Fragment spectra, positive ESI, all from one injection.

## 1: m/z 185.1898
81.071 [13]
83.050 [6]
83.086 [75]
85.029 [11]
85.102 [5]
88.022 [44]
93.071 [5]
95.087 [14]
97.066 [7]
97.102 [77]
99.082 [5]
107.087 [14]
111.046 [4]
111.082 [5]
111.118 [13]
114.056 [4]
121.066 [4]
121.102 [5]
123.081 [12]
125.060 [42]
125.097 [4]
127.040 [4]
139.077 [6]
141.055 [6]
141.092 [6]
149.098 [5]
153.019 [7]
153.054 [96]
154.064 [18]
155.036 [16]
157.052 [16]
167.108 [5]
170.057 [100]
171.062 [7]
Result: Likely formula C12H24O ([M+H]+, ion C12H25O+). Much of the strong signal is not assigned to this ion. Eluted at 0.4 min.

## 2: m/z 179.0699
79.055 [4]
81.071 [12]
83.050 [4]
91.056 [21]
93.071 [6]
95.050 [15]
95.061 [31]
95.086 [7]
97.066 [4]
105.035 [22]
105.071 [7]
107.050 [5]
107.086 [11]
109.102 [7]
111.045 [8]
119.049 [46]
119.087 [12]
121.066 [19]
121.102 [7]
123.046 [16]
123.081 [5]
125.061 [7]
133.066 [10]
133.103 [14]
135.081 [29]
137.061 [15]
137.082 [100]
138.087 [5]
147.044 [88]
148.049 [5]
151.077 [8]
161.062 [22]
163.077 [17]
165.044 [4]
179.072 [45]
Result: The ion is C10H11O3+. A better scan would help confirm this. Eluted at 0.5 min.

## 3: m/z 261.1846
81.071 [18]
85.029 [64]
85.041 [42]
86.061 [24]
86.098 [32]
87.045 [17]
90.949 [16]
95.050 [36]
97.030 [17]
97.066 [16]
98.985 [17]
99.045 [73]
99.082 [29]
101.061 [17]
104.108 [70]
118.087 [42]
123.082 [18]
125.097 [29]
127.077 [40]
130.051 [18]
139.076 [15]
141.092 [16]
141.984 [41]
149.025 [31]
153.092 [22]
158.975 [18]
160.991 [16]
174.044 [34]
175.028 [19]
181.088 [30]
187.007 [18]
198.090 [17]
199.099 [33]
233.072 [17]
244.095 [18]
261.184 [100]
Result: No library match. No formula scored well. Low-mass fragments fit 99.045 C5H7O2+, 85.029 C4H5O2+. Eluted at 0.5 min.

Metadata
Source given for the study: drinking fountain
Mass spectrometer: Q Exactive
Preparation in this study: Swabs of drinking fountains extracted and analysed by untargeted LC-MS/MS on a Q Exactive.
Setting: public drinking fountain
Material: drinking fountain swab
Study: Wide MS Course Human Habitat Group 5
Tags: Metabolomics, Meta-metabolimcs
